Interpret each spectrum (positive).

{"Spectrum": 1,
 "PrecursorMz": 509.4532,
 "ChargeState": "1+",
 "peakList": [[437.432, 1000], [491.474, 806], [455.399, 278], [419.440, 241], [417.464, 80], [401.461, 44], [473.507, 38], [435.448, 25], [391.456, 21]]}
Tentative composition C32H61O4+. A better scan would help confirm this. Some main peaks are unassigned, so the spectrum may be mixed. Retention 3737 s.

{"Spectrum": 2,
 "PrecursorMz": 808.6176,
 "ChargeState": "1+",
 "peakList": [[392.316, 1000, "C24H42NO3+"], [417.392, 493, "C25H53O4+"], [446.387, 400], [667.654, 227], [749.618, 183, "C46H86O5P+"], [790.700, 182], [363.309, 85], [418.354, 48], [421.340, 44], [294.352, 44], [420.392, 38], [625.603, 23], [540.382, 21]]}
Ion formula C47H87NO7P+; adduct and structure open. A better scan would help confirm this. Retention 3739 s.

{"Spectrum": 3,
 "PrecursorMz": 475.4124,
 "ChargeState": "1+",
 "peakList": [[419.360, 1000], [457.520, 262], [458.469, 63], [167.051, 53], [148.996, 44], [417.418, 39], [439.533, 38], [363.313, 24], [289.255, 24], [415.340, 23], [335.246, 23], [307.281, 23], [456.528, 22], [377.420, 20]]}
Tentative composition C31H55O3+. A better scan would help confirm this. Some main peaks are unassigned, so the spectrum may be mixed. Retention 3743 s.

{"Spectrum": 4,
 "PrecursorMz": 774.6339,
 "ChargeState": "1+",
 "peakList": [[183.992, 1000, "C7H5O4P+•"], [633.654, 197, "C43H85O2+"], [731.581, 36]]}
Tentative composition C44H89NO7P+. A better scan would help confirm this. Retention 3758 s.

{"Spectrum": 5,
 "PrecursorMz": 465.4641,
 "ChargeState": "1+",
 "peakList": [[465.466, 1000, "C31H61O2+ precursor"], [411.420, 562, "C27H55O2+"], [95.085, 126, "C7H11+"], [412.423, 122], [109.101, 104, "C8H13+"], [97.101, 100, "C7H13+"], [111.117, 70, "C8H15+"], [123.117, 70, "C9H15+"], [137.132, 41, "C10H17+"], [139.112, 39, "C9H15O+"], [153.127, 35, "C10H17O+"], [149.132, 35, "C11H17+"], [135.117, 32, "C10H15+"], [391.393, 31, "C27H51O+"], [167.143, 28, "C11H19O+"], [125.096, 28, "C8H13O+"], [393.409, 27, "C27H53O+"], [125.132, 27, "C9H17+"], [163.148, 26, "C12H19+"], [103.075, 25, "C5H11O2+"], [177.164, 23, "C13H21+"], [121.101, 22]]}
Tentative composition C31H61O2+. Another ion of the same compound would help confirm this. Retention 3758 s.

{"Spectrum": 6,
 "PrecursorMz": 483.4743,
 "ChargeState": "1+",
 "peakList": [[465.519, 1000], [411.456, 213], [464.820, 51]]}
Tentative composition C31H63O3+. A better scan would help confirm this. Some main peaks are unassigned, so the spectrum may be mixed. Retention 3761 s.

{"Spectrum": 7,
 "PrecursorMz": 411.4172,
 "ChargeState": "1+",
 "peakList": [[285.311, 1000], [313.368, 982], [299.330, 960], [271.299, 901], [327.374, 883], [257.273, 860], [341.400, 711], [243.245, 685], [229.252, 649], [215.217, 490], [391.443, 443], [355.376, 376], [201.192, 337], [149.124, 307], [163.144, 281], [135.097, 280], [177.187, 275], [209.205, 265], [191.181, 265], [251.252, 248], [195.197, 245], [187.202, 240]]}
Tentative composition C27H55O2+. A better scan would help confirm this. Some main peaks are unassigned, so the spectrum may be mixed. Retention 3762 s.

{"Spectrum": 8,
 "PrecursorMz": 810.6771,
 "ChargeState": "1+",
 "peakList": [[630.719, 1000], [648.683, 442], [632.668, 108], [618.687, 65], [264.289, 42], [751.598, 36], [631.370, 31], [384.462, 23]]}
Ion formula C48H92NO8+; adduct and structure open. A better scan would help confirm this. Some main peaks are unassigned, so the spectrum may be mixed. Retention 3765 s.

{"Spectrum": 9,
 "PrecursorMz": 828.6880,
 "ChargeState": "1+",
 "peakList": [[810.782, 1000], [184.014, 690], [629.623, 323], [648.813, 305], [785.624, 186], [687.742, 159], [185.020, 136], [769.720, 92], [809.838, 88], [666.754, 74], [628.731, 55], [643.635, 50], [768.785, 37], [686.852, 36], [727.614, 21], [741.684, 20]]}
Tentative composition C48H94NO9+. A better scan would help confirm this. Some main peaks are unassigned, so the spectrum may be mixed. Retention 3765 s.

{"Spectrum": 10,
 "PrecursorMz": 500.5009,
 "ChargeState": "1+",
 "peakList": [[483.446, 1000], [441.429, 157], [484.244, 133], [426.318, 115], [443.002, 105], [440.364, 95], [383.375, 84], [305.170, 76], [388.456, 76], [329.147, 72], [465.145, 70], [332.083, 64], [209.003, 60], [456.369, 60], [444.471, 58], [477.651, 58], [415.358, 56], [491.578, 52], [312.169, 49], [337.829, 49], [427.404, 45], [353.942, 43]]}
Tentative composition C31H66NO3+. A better scan would help confirm this. Retention 3766 s.

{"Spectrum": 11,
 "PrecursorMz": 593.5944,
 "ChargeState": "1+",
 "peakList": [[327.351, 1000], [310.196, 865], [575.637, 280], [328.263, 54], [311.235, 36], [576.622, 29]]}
Ion formula C38H77N2O2+; adduct and structure open. A better scan would help confirm this. Some main peaks are unassigned, so the spectrum may be mixed. Retention 3767 s.

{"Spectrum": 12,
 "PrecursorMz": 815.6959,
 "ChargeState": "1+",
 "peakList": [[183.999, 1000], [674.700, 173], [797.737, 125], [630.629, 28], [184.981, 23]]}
Tentative composition C47H96N2O6P+. Retention 3767 s.

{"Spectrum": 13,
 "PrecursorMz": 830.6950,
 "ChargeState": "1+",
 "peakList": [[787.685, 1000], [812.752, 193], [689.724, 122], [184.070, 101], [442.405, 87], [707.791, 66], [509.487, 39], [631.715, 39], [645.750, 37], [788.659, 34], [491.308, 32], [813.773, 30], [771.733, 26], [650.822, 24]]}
Ion formula C48H97NO7P+; adduct and structure open. A better scan would help confirm this. Retention 3772 s.

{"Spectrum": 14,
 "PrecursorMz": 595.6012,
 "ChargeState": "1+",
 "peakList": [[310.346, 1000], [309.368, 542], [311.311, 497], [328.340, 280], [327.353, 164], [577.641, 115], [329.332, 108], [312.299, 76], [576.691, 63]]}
Tentative composition C38H77N2O2+. The selected precursor is its M+2 isotope peak. Retention 3776 s.

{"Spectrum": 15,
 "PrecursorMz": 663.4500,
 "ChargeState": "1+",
 "peakList": [[495.265, 1000, "C30H40O4P+"], [551.327, 748, "C34H48O4P+"], [607.389, 214, "C38H56O4P+"], [439.203, 135, "C26H32O4P+"], [663.454, 23, "C42H64O4P+ precursor"]]}
[M+H]+ of C42H63O4P; probably Tris(2,4-di-tert-butylphenyl)phosphate, CC(C)(C)c1ccc(OP(=O)(Oc2ccc(C(C)(C)C)cc2C(C)(C)C)Oc2ccc(C(C)(C)C)cc2C(C)(C)C)c(C(C)(C)C)c1 or a near isomer. Class: Organic phosphoric acids and derivatives. Retention 3787 s.
Chance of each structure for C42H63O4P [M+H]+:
  Tris(2,4-di-tert-butylphenyl)phosphate, CC(C)(C)c1ccc(OP(=O)(Oc2ccc(C(C)(C)C)cc2C(C)(C)C)Oc2ccc(C(C)(C)C)cc2C(C)(C)C)c(C(C)(C)C)c1: 0.40
  tris(3,5-ditert-butylphenyl) phosphate, CC(C)(C)c1cc(OP(=O)(Oc2cc(C(C)(C)C)cc(C(C)(C)C)c2)Oc2cc(C(C)(C)C)cc(C(C)(C)C)c2)cc(C(C)(C)C)c1: 0.04
  something else: 0.56

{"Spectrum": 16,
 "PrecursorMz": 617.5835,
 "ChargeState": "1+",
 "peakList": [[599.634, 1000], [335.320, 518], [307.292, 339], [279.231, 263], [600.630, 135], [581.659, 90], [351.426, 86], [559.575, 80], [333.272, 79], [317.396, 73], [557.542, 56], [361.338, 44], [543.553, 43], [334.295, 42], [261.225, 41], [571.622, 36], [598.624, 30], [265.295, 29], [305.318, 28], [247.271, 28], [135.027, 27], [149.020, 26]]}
Tentative composition C41H77O3+. A better scan would help confirm this. Retention 3791 s.

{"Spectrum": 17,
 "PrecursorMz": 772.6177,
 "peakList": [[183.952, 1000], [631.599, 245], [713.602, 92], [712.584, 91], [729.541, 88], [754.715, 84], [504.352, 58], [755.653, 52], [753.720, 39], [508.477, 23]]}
Tentative composition C44H87NO7P+. Some main peaks are unassigned, so the spectrum may be mixed. Retention 3792 s.

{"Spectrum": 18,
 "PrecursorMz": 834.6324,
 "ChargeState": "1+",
 "peakList": [[184.073, 1000, "C5H15NO4P+"], [361.273, 391, "C23H37O3+"], [474.370, 173, "C26H53NO4P+"], [747.490, 161], [376.393, 139, "C26H50N+"], [652.599, 131], [185.077, 118], [362.277, 101], [203.179, 68, "C15H23+"], [119.085, 60, "C9H11+"], [475.373, 57], [776.591, 52], [748.493, 49], [129.054, 47, "C6H9O3+"], [133.101, 43, "C10H13+"], [95.085, 40], [91.054, 40], [121.101, 37], [269.226, 37], [207.998, 36], [105.070, 34], [377.396, 32]]}
Tentative composition C49H89NO7P+. Class: Glycerophospholipids. Retention 3796 s.

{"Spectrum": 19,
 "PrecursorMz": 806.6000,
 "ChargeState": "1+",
 "peakList": [[763.560, 1000, "C43H81NaO7P+"], [164.008, 926, "C2H8NNaO4P+"], [120.966, 541], [184.073, 525], [665.583, 414, "C43H78NaO3+"], [643.602, 303], [806.595, 212, "C45H86NNaO7P+ precursor"], [307.299, 190, "C21H39O+"], [495.284, 161, "C25H45NaO6P+"], [681.635, 114], [185.077, 113], [145.998, 105, "C2H6NNaO3P+"], [95.085, 97, "C7H11+"], [497.300, 87, "C25H47NaO6P+"], [109.101, 84, "C8H13+"], [441.237, 84, "C21H39NaO6P+"], [121.101, 82, "C9H13+"], [186.078, 76], [135.117, 76, "C10H15+"], [683.593, 75, "C43H80NaO4+"], [387.289, 55, "C25H39O3+"], [361.346, 52, "C25H45O+"]]}
Tentative composition C45H86NNaO7P+. Class: Glycerophospholipids. Retention 3800 s.

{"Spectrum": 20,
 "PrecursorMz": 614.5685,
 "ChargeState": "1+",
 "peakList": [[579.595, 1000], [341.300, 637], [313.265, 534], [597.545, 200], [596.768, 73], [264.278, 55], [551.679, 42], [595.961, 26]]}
Tentative composition C37H76NO5+. Some main peaks are unassigned, so the spectrum may be mixed. Retention 3803 s.

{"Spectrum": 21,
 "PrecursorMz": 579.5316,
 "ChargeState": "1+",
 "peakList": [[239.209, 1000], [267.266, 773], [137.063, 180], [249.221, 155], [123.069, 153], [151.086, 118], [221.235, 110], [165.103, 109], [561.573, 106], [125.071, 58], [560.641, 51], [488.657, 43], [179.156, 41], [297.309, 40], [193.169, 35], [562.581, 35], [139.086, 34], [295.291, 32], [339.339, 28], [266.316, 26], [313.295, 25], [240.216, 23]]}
Ion formula C37H71O4+; adduct and structure open. A better scan would help confirm this. Retention 3805 s.

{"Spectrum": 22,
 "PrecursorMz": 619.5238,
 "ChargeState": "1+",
 "peakList": [[619.527, 1000, "C37H72NaO5+ precursor"], [313.273, 185, "C19H37O3+"], [310.310, 141], [341.304, 113, "C21H41O3+"], [336.326, 99], [95.085, 48, "C7H11+"], [266.284, 45], [97.101, 45, "C7H13+"], [109.101, 41, "C8H13+"], [335.255, 41, "C19H36NaO3+"], [282.279, 38], [338.340, 31], [525.099, 29], [308.295, 28], [111.116, 27, "C8H15+"], [543.111, 24], [364.355, 23], [123.117, 22, "C9H15+"], [121.101, 22, "C9H13+"], [363.287, 19, "C21H40NaO3+"], [335.343, 19], [601.602, 15]]}
C37H72NaO5+; most likely C37H72O5 as [M+Na]+. No structure assigned. Class: Glycerolipids. Retention 3805 s.

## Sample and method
Source: Homo sapiens
Instrument: LTQ Orbitrap Velos
This injection: material: Calu-3 2B4 cells; time: 7 hours; treatment: MERS-CoV expressing RFP infection; method: lipidomics, positive mode
Study: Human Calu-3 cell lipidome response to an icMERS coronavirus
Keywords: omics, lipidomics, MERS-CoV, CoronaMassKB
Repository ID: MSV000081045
